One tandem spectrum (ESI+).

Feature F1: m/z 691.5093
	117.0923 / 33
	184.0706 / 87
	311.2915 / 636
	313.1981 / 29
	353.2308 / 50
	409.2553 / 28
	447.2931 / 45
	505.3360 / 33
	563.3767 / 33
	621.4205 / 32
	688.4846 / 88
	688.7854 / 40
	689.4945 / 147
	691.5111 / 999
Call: Ion formula probably C39H72NaO8+. A better scan would help confirm this. Eluted at 8.9 min.

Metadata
Organism: Mus musculus
MS platform: impact
Preparation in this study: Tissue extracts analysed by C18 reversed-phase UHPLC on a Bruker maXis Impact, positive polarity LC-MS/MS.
Treatment: GBS colonization
Material: uterus
Method: C18 RP-UHPLC positive maXis Impact
Accession: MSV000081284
